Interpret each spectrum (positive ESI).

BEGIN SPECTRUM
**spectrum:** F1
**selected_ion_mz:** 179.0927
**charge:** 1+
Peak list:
Masse 68.050, Int. 5 [C4H6N+]
Masse 81.045, Int. 7 [C4H5N2+]
Masse 95.060, Int. 26 [C5H7N2+]
Masse 96.055, Int. 6 [C4H6N3+]
Masse 110.071, Int. 9 [C5H8N3+]
Masse 112.087, Int. 7 [C5H10N3+]
Masse 116.972, Int. 8
Masse 120.056, Int. 6 [C6H6N3+]
Masse 122.071, Int. 6 [C6H8N3+]
Masse 136.087, Int. 8 [C7H10N3+]
Masse 137.082, Int. 100 [C6H9N4+]
Masse 138.086, Int. 7
Masse 138.102, Int. 9
Masse 179.093, Int. 16 [C8H11N4O+ precursor]
END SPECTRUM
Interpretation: Likely formula C8H10N4O ([M+H]+, ion C8H11N4O+). Eluted at 7.3 min.

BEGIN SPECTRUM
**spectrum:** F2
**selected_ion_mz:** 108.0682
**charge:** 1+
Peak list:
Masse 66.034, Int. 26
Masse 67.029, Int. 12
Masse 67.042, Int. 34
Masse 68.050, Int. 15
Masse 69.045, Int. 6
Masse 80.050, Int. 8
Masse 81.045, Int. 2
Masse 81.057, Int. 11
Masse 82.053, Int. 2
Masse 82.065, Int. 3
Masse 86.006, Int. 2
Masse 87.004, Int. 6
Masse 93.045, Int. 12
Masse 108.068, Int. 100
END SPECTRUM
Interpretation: Mass differences fit HCN to 81.057. Fragments with one fitting formula: 93.045 C5H5N2+, 81.045 C4H5N2+, 80.050 C5H6N+, 69.045 C3H5N2+, 68.050 C4H6N+, 67.029 C3H3N2+, 66.034 C4H4N+. No formula scored well. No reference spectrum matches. Eluted at 7.3 min.

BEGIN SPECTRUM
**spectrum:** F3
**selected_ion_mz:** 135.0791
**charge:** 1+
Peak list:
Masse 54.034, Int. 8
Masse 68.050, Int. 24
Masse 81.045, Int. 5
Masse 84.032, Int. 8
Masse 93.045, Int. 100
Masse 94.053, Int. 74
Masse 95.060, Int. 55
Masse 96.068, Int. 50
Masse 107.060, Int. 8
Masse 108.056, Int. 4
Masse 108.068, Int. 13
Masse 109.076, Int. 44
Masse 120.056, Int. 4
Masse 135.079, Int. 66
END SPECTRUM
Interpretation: Mass differences fit HCN to 108.068. Fragments with one fitting formula: 107.060 C6H7N2+, 95.060 C5H7N2+, 93.045 C5H5N2+, 68.050 C4H6N+. No formula scored well. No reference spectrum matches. Eluted at 7.3 min.

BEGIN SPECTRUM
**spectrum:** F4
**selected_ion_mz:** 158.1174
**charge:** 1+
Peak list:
Masse 56.050, Int. 22 [C3H6N+]
Masse 66.034, Int. 20 [C4H4N+]
Masse 69.070, Int. 13 [C5H9+]
Masse 86.096, Int. 48 [C5H12N+]
Masse 87.055, Int. 13
Masse 90.977, Int. 13
Masse 102.055, Int. 20 [C4H8NO2+]
Masse 112.112, Int. 100 [C7H14N+]
Masse 118.040, Int. 14
Masse 120.056, Int. 14
Masse 133.064, Int. 18
Masse 136.051, Int. 12
Masse 138.066, Int. 11
Masse 158.117, Int. 15 [C8H16NO2+ precursor]
END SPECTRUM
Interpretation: Likely formula C8H15NO2 ([M+H]+, ion C8H16NO2+). Eluted at 7.4 min.
Ranked candidates for C8H15NO2 [M+H]+: 2-methyl-4-(2-methylpropyl)-1,3-oxazolidin-5-one, CC(C)CC1NC(C)OC1=O, p=0.19; none of these, p=0.81

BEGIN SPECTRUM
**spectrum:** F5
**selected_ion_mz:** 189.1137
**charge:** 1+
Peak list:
Masse 67.029, Int. 46 [C3H3N2+]
Masse 80.050, Int. 30 [C5H6N+]
Masse 106.905, Int. 8
Masse 107.060, Int. 40 [C6H7N2+]
Masse 108.056, Int. 18 [C5H6N3+]
Masse 108.904, Int. 8
Masse 122.071, Int. 7 [C6H8N3+]
Masse 124.087, Int. 23 [C6H10N3+]
Masse 147.066, Int. 7 [C7H7N4+]
Masse 148.087, Int. 45 [C8H10N3+]
Masse 149.082, Int. 100 [C7H9N4+]
Masse 167.007, Int. 16
Masse 173.082, Int. 8 [C9H9N4+]
Masse 189.114, Int. 30 [C10H13N4+ precursor]
END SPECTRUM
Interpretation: Ion formula probably C10H13N4+. Eluted at 7.4 min.

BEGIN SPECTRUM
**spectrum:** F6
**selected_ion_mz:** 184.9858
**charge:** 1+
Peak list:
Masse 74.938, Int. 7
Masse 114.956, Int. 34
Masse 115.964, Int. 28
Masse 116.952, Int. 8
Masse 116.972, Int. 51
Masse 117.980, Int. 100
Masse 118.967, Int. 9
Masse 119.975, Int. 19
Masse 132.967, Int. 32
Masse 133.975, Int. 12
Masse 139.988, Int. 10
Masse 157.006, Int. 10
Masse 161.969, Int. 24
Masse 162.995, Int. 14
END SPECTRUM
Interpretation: Reads as inorganic or metal-containing ion. Eluted at 7.4 min.

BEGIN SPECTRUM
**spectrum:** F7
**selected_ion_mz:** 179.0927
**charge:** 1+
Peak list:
Masse 81.045, Int. 9 [C4H5N2+]
Masse 95.060, Int. 25 [C5H7N2+]
Masse 96.056, Int. 7 [C4H6N3+]
Masse 97.076, Int. 7 [C5H9N2+]
Masse 110.071, Int. 10 [C5H8N3+]
Masse 112.087, Int. 8 [C5H10N3+]
Masse 116.972, Int. 7
Masse 122.071, Int. 6 [C6H8N3+]
Masse 136.087, Int. 10 [C7H10N3+]
Masse 137.082, Int. 100 [C6H9N4+]
Masse 138.086, Int. 8
Masse 138.102, Int. 10
Masse 139.098, Int. 6
Masse 179.093, Int. 17 [C8H11N4O+ precursor]
END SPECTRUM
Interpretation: Likely formula C8H10N4O ([M+H]+, ion C8H11N4O+). Eluted at 7.5 min.

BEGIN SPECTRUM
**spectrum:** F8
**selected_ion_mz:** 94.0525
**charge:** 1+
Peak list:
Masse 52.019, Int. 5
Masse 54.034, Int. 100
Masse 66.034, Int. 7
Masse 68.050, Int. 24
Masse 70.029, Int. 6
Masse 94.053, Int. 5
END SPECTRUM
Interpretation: Fragments with one fitting formula: 66.034 C4H4N+, 54.034 C3H4N+, 52.019 C3H2N+. No formula scored well. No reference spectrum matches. Eluted at 7.5 min.

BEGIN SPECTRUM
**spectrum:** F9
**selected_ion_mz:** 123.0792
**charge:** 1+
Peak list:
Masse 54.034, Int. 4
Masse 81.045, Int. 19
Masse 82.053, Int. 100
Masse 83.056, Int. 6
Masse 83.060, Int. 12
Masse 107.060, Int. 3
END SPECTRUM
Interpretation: Fragments with one fitting formula: 83.060 C4H7N2+, 81.045 C4H5N2+. No formula scored well. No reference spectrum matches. Eluted at 7.5 min.

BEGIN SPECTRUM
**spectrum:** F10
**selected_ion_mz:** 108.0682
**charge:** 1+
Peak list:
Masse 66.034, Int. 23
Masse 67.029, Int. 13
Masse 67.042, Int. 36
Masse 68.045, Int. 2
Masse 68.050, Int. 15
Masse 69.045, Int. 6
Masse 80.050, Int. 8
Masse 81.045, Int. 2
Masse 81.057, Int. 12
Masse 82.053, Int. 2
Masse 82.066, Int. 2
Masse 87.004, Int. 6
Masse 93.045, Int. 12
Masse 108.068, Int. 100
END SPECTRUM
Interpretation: Mass differences fit HCN to 81.057. Fragments with one fitting formula: 93.045 C5H5N2+, 81.045 C4H5N2+, 80.050 C5H6N+, 69.045 C3H5N2+, 68.050 C4H6N+, 67.029 C3H3N2+, 66.034 C4H4N+. No formula scored well. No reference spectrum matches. Eluted at 7.5 min.

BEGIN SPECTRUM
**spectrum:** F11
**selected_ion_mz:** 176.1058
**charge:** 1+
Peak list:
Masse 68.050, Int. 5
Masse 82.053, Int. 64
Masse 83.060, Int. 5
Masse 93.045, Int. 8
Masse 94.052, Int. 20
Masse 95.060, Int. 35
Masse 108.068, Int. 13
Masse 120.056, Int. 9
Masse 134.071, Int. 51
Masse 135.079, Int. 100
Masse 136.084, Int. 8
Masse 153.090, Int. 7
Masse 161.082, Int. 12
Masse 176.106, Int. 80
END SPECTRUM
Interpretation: Ion formula probably C11H14NO+. The call may need more than this one scan. Eluted at 7.5 min.

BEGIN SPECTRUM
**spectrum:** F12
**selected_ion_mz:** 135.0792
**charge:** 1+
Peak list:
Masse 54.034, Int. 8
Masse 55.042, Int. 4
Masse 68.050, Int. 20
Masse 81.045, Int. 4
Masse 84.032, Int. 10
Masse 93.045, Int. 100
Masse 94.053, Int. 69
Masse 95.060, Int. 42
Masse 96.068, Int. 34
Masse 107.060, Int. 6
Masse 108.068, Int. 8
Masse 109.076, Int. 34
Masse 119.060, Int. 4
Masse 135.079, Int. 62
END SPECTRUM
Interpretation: Fragments with one fitting formula: 95.060 C5H7N2+, 93.045 C5H5N2+, 68.050 C4H6N+. No formula scored well. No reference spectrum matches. Eluted at 7.5 min.

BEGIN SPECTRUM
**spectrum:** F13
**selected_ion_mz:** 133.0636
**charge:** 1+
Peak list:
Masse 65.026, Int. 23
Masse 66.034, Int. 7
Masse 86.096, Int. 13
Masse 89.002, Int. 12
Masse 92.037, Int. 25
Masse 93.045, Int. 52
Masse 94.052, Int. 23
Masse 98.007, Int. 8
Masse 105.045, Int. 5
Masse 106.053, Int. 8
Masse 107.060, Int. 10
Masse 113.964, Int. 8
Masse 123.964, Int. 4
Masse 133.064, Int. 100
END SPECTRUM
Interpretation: Mass differences fit HCN to 106.053. Fragments with one fitting formula: 105.045 C6H5N2+, 93.045 C5H5N2+, 86.096 C5H12N+, 66.034 C4H4N+. Often a marker: 86.096 (leucine or isoleucine immonium); isomers are possible. No formula scored well. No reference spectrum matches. Eluted at 7.5 min.

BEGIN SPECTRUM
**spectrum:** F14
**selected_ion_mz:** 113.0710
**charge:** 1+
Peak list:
Masse 54.034, Int. 19 [C3H4N+]
Masse 56.050, Int. 12 [C3H6N+]
Masse 58.066, Int. 18 [C3H8N+]
Masse 60.045, Int. 13 [C2H6NO+]
Masse 70.053, Int. 23
Masse 70.065, Int. 100 [C4H8N+]
Masse 71.061, Int. 30 [C3H7N2+]
Masse 72.081, Int. 25
Masse 83.060, Int. 92 [C4H7N2+]
Masse 85.076, Int. 20 [C4H9N2+]
Masse 95.060, Int. 18 [C5H7N2+]
Masse 96.081, Int. 65
Masse 97.076, Int. 37
Masse 113.071, Int. 14 [C5H9N2O+ precursor]
END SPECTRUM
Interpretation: Likely formula C5H8N2O ([M+H]+, ion C5H9N2O+). Eluted at 7.6 min.

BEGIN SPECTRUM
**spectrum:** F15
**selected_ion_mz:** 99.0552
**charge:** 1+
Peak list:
Masse 54.034, Int. 9 [C3H4N+]
Masse 56.037, Int. 8
Masse 56.050, Int. 54 [C3H6N+]
Masse 57.045, Int. 21 [C2H5N2+]
Masse 58.029, Int. 13 [C2H4NO+]
Masse 58.053, Int. 17
Masse 58.066, Int. 27
Masse 59.061, Int. 20
Masse 72.045, Int. 69 [C3H6NO+]
Masse 72.068, Int. 16
Masse 81.045, Int. 23 [C4H5N2+]
Masse 82.065, Int. 92
Masse 85.040, Int. 13 [C3H5N2O+]
Masse 99.055, Int. 100 [C4H7N2O+ precursor]
END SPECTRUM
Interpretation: Likely formula C4H6N2O ([M+H]+, ion C4H7N2O+). Eluted at 7.6 min.

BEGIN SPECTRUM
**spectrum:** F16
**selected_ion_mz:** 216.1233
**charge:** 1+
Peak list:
Masse 81.045, Int. 22 [C4H5N2+]
Masse 95.060, Int. 25 [C5H7N2+]
Masse 107.061, Int. 25 [C6H7N2+]
Masse 124.087, Int. 22 [C6H10N3+]
Masse 134.072, Int. 100 [C7H8N3+]
Masse 135.068, Int. 31
Masse 136.089, Int. 24
Masse 149.082, Int. 30 [C7H9N4+]
Masse 173.082, Int. 42 [C9H9N4+]
Masse 174.091, Int. 26 [C9H10N4+•]
Masse 175.098, Int. 90 [C9H11N4+]
Masse 176.095, Int. 49
Masse 176.108, Int. 43
Masse 216.125, Int. 94 [C11H14N5+ precursor]
END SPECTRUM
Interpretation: Ion formula probably C11H14N5+. This scan alone may not settle the call. Eluted at 7.6 min.

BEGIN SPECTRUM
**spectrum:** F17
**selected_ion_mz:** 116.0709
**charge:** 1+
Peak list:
Masse 56.050, Int. 7 [C3H6N+]
Masse 58.066, Int. 8 [C3H8N+]
Masse 59.037, Int. 14
Masse 59.061, Int. 8
Masse 60.045, Int. 6 [C2H6NO+]
Masse 67.029, Int. 5
Masse 70.065, Int. 100 [C4H8N+ pyrrolinium (proline/pyrrolidine immonium)]
Masse 71.069, Int. 6
Masse 72.081, Int. 35 [C4H10N+]
Masse 73.076, Int. 12
Masse 75.055, Int. 9
Masse 77.014, Int. 7
Masse 98.096, Int. 7
Masse 116.071, Int. 8 [C5H10NO2+ precursor]
END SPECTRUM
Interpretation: Likely Proline, O=C(O)C1CCCN1 (C5H9NO2, [M+H]+). Eluted at 7.6 min.
Ranked candidates for C5H9NO2 [M+H]+: Proline, O=C(O)C1CCCN1, p=0.71; 2-(prop-1-enylamino)acetic acid, CC=CNCC(=O)O, p=0.05; none of these, p=0.24

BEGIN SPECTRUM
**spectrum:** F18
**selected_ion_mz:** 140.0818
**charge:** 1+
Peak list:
Masse 58.029, Int. 15 [C2H4NO+]
Masse 82.065, Int. 7 [C5H8N+]
Masse 95.060, Int. 13 [C5H7N2+]
Masse 97.076, Int. 13 [C5H9N2+]
Masse 98.071, Int. 100 [C4H8N3+]
Masse 99.055, Int. 17 [C4H7N2O+]
Masse 100.050, Int. 9 [C3H6N3O+]
Masse 113.964, Int. 18
Masse 116.972, Int. 45
Masse 118.967, Int. 10
Masse 122.071, Int. 54 [C6H8N3+]
Masse 123.092, Int. 11
Masse 131.974, Int. 9
Masse 140.082, Int. 42 [C6H10N3O+ precursor]
END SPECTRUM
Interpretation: Likely formula C6H9N3O ([M+H]+, ion C6H10N3O+). Eluted at 7.6 min.

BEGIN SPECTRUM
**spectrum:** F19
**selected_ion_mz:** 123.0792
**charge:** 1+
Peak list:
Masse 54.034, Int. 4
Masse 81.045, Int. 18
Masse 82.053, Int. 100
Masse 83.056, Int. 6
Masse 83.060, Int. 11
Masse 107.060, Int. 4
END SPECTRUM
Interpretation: Fragments with one fitting formula: 83.060 C4H7N2+, 81.045 C4H5N2+. No formula scored well. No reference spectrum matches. Eluted at 7.7 min.

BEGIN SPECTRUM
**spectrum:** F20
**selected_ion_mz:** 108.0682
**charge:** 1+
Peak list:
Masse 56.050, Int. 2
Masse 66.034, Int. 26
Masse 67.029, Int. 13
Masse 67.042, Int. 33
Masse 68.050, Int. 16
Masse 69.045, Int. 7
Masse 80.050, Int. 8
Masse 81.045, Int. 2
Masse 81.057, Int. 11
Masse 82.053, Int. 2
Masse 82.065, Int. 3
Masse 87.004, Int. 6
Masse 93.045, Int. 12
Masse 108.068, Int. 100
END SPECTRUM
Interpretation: Mass differences fit HCN to 81.057. Fragments with one fitting formula: 93.045 C5H5N2+, 81.045 C4H5N2+, 80.050 C5H6N+, 69.045 C3H5N2+, 68.050 C4H6N+, 67.029 C3H3N2+, 66.034 C4H4N+. No formula scored well. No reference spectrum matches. Eluted at 7.7 min.

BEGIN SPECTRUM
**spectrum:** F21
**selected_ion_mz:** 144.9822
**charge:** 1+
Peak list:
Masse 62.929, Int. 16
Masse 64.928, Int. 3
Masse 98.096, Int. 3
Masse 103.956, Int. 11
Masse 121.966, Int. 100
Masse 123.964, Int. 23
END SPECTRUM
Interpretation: Reads as inorganic or metal-containing ion. Eluted at 7.7 min.

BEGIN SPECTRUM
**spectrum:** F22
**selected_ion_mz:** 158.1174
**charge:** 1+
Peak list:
Masse 56.050, Int. 21 [C3H6N+]
Masse 66.034, Int. 18 [C4H4N+]
Masse 69.070, Int. 13 [C5H9+]
Masse 86.096, Int. 45 [C5H12N+]
Masse 87.055, Int. 10
Masse 90.977, Int. 20
Masse 102.055, Int. 19 [C4H8NO2+]
Masse 112.112, Int. 100 [C7H14N+]
Masse 118.040, Int. 12
Masse 120.056, Int. 10
Masse 133.064, Int. 18
Masse 136.051, Int. 11
Masse 138.066, Int. 11
Masse 158.117, Int. 16 [C8H16NO2+ precursor]
END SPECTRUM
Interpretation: Likely formula C8H15NO2 ([M+H]+, ion C8H16NO2+). Eluted at 7.7 min.
Ranked candidates for C8H15NO2 [M+H]+: 2-methyl-4-(2-methylpropyl)-1,3-oxazolidin-5-one, CC(C)CC1NC(C)OC1=O, p=0.19; none of these, p=0.81

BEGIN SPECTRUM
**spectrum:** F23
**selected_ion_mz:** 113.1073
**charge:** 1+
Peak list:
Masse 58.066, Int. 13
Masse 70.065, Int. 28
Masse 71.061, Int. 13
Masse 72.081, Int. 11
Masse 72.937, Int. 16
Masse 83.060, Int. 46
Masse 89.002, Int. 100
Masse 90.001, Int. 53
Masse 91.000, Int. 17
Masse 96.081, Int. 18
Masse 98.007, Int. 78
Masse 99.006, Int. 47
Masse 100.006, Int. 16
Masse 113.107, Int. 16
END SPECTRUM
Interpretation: Likely formula C6H12N2 ([M+H]+, ion C6H13N2+). Much of the strong signal is not assigned to this ion. Eluted at 7.8 min.

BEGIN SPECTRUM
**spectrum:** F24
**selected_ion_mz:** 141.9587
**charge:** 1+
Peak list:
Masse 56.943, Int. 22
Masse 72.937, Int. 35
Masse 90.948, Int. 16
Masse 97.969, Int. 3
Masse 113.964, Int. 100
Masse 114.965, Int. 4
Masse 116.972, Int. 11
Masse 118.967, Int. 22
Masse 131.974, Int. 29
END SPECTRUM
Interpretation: Reads as inorganic or metal-containing ion. Eluted at 7.8 min.

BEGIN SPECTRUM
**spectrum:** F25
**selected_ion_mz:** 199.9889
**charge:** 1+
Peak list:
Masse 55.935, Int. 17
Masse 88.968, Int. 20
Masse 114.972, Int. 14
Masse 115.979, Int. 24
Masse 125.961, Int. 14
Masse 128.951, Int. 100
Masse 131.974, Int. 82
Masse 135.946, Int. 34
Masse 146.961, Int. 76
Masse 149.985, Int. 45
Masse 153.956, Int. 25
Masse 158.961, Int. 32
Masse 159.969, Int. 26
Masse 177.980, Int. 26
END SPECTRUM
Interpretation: Reads as inorganic or metal-containing ion. Eluted at 7.9 min.

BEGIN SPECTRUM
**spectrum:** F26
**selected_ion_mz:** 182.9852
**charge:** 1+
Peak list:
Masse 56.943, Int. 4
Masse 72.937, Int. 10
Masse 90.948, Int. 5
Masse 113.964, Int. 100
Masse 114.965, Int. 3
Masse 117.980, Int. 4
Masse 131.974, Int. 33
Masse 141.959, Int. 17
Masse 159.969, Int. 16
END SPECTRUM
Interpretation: Reads as inorganic or metal-containing ion. Eluted at 7.9 min.

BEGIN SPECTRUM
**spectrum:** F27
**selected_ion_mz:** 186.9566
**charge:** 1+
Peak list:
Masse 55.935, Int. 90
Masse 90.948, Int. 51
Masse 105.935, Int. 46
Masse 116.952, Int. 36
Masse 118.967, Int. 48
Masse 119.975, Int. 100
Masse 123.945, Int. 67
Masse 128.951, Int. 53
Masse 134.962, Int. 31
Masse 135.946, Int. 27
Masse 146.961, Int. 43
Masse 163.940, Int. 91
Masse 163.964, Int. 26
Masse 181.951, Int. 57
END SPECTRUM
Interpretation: Reads as inorganic or metal-containing ion. Eluted at 7.9 min.

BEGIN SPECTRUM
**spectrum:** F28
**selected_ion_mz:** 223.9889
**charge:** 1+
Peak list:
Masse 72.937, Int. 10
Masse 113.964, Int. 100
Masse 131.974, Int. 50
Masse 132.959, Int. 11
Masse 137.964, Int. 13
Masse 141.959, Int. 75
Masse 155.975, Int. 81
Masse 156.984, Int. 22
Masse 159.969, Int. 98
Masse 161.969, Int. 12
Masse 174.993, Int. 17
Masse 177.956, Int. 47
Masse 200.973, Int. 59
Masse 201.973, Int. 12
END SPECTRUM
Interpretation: Reads as inorganic or metal-containing ion. Eluted at 8.0 min.

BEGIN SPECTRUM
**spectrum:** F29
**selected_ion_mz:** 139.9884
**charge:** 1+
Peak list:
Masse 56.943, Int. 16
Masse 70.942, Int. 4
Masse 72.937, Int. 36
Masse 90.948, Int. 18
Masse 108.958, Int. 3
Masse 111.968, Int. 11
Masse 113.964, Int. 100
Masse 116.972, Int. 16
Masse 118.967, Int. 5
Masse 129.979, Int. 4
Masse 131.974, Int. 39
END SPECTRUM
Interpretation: Reads as inorganic or metal-containing ion. Eluted at 8.0 min.

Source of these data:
Organism: Mus musculus
Instrument: Q-Exactive
Preparation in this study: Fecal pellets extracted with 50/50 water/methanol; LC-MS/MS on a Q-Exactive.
Run details: genotype: LDLR knockout; time: collection 6; extract: 50/50 water/methanol; setting: On counter; cage: 12; material: feces; medium: high-fat diet; dose: 4 weeks; latitude and longitude as deposited: 32.84 N, 117.26 W; treatment: room air control
Study: Mouse Fecal Metabolites
